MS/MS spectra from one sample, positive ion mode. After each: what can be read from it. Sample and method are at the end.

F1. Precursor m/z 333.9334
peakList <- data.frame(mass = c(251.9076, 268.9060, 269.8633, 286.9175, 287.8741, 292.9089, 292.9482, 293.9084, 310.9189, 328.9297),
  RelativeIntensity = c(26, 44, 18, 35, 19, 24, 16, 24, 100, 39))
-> Likely inorganic or metal-containing ion. Estimated probability 0.65. RT = 3.0 min

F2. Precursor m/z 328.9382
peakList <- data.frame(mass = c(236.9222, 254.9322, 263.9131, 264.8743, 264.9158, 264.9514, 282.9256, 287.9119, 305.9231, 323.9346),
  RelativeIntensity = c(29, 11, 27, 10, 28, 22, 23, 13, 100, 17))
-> Likely inorganic or metal-containing ion. Estimated probability 0.65. RT = 3.0 min

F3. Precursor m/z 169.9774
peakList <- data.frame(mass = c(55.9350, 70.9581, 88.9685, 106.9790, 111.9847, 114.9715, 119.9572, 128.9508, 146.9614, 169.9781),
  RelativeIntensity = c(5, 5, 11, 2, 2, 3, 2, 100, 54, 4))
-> Likely inorganic or metal-containing ion. Estimated probability 0.80. RT = 3.0 min

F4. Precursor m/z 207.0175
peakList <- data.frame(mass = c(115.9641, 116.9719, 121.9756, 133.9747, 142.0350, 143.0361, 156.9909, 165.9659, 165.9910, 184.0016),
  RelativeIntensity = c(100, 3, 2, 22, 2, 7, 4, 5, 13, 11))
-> Likely inorganic or metal-containing ion. Estimated probability 0.80. RT = 3.0 min

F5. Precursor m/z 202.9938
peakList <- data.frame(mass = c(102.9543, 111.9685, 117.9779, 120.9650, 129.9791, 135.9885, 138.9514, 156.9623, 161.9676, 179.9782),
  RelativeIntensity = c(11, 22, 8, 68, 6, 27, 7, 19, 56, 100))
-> Likely inorganic or metal-containing ion. Estimated probability 0.80. RT = 3.0 min

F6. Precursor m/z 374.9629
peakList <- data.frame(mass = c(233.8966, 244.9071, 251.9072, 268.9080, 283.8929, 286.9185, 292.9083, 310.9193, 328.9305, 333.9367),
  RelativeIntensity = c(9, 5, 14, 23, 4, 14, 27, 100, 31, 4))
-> Likely inorganic or metal-containing ion. Estimated probability 0.80. RT = 3.0 min

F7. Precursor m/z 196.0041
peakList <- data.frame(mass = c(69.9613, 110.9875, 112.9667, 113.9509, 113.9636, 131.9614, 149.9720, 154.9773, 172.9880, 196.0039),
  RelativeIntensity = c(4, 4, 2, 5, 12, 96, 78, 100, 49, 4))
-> Likely inorganic or metal-containing ion. Estimated probability 0.80. RT = 2.9 min

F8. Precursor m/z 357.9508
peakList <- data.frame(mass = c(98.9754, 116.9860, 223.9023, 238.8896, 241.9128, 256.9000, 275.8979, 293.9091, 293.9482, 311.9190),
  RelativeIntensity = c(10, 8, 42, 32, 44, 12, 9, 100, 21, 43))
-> Likely inorganic or metal-containing ion. Estimated probability 0.65. RT = 3.0 min

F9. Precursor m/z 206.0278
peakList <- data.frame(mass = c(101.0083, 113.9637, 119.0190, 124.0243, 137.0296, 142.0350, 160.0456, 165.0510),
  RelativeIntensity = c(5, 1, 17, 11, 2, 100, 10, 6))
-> Reads as magnesium adduct ion (MgC5H10O7+). Estimated probability 0.52. RT = 2.9 min

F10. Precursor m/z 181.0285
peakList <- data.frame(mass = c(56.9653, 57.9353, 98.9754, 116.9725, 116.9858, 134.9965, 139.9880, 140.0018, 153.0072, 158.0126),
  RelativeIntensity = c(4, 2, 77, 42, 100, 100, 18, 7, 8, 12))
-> Likely inorganic or metal-containing ion. Estimated probability 0.80. RT = 3.0 min

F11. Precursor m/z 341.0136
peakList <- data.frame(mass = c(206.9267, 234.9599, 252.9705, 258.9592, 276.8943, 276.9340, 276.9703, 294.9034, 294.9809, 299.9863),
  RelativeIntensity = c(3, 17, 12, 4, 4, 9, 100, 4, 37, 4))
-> Likely inorganic or metal-containing ion. Estimated probability 0.65. RT = 3.0 min

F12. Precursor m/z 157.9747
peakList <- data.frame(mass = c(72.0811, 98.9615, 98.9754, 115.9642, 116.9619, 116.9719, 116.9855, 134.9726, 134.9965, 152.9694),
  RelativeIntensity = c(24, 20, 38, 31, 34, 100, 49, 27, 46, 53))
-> Likely inorganic or metal-containing ion. Estimated probability 0.80. RT = 3.0 min

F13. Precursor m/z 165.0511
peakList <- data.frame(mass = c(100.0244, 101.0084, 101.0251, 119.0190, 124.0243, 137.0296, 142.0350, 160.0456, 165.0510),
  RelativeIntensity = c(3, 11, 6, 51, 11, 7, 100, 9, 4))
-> Reads as magnesium adduct ion (MgC6H9N2O2+). Estimated probability 0.94. RT = 2.9 min

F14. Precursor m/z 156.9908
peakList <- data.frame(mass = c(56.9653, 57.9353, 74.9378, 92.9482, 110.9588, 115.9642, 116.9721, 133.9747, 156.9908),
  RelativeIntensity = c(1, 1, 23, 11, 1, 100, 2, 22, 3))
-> Likely inorganic or metal-containing ion. Estimated probability 0.80. RT = 3.0 min

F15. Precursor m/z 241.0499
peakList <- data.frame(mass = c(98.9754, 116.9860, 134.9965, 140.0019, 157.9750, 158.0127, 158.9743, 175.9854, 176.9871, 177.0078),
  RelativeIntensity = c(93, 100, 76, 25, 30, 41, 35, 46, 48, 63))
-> Reads as calcium adduct ion (CaC8H13N2O4+). Estimated probability 0.88. RT = 3.1 min

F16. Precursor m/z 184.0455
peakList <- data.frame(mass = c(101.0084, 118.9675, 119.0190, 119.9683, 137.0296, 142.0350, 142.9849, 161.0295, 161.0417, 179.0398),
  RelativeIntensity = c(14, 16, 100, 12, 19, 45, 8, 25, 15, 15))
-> Reads as magnesium adduct ion (MgC6H10NO4+). Estimated probability 0.63. RT = 3.0 min

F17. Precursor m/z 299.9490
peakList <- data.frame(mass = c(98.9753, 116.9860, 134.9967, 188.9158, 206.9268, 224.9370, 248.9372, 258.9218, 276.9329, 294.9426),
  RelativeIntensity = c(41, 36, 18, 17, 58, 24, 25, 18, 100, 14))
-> Likely inorganic or metal-containing ion. Estimated probability 0.80. RT = 3.1 min

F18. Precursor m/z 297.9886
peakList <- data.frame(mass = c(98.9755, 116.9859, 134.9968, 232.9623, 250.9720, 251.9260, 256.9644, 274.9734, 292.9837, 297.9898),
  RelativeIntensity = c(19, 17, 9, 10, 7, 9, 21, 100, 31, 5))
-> Likely inorganic or metal-containing ion. Estimated probability 0.80. RT = 3.0 min

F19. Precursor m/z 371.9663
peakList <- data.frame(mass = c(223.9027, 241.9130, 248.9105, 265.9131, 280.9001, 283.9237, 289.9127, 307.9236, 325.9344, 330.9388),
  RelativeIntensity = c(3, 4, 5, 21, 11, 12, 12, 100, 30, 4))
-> Likely inorganic or metal-containing ion. Estimated probability 0.65. RT = 3.0 min

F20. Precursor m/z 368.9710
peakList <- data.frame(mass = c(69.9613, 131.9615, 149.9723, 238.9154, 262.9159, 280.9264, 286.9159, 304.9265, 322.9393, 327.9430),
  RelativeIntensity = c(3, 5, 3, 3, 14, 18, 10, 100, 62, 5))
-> Likely inorganic or metal-containing ion. Estimated probability 0.65. RT = 3.0 min

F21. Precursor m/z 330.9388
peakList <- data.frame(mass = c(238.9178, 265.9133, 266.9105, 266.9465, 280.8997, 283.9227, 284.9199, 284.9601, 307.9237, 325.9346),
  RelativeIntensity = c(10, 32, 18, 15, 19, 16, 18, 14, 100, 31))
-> Likely inorganic or metal-containing ion. Estimated probability 0.65. RT = 3.0 min

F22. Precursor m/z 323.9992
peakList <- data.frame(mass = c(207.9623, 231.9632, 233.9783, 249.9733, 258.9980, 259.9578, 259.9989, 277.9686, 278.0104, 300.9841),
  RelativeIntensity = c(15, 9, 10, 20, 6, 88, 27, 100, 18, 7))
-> Likely inorganic or metal-containing ion. Estimated probability 0.65. RT = 3.0 min

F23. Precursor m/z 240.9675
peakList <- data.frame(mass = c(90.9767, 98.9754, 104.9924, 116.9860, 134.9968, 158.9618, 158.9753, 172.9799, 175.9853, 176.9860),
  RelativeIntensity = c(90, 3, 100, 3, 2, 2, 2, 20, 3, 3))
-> Reads as salt cluster ion (C4H5O6Na4+). Estimated probability 0.97. RT = 2.9 min

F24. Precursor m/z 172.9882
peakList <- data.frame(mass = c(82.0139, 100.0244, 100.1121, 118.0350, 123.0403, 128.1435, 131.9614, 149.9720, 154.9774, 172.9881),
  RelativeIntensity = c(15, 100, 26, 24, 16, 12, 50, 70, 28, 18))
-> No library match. No confident formula. Losses from the precursor: H2O to 154.9774. RT = 3.0 min

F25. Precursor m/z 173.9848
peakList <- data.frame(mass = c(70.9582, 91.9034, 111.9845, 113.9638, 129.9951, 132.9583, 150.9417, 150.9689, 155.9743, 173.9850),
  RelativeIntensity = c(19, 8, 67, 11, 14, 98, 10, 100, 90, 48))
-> Likely inorganic or metal-containing ion. Estimated probability 0.80. RT = 3.1 min

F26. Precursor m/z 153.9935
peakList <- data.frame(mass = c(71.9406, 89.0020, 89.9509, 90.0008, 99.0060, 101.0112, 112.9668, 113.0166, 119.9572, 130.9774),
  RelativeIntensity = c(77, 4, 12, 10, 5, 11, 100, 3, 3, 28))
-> Likely inorganic or metal-containing ion. Estimated probability 0.80. RT = 3.0 min

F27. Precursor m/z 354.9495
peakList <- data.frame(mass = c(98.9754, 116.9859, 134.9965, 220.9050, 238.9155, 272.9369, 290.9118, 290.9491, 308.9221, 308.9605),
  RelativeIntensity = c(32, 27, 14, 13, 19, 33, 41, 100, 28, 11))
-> Likely inorganic or metal-containing ion. Estimated probability 0.65. RT = 3.0 min

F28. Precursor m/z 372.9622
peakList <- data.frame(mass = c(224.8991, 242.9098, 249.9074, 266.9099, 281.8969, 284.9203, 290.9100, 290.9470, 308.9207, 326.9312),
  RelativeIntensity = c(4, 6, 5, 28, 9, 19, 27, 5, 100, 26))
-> Likely inorganic or metal-containing ion. Estimated probability 0.80. RT = 3.1 min

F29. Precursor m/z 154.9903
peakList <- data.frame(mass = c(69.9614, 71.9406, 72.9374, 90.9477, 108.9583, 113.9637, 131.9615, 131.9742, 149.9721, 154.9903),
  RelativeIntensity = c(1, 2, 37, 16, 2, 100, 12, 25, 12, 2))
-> Likely inorganic or metal-containing ion. Estimated probability 0.80. RT = 3.0 min

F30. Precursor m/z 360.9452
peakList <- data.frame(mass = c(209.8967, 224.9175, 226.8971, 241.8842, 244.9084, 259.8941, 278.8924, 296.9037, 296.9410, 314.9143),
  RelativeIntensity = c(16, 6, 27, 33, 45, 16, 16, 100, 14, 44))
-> Likely inorganic or metal-containing ion. Estimated probability 0.80. RT = 3.0 min

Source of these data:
Instrument: Q Exactive
Sample: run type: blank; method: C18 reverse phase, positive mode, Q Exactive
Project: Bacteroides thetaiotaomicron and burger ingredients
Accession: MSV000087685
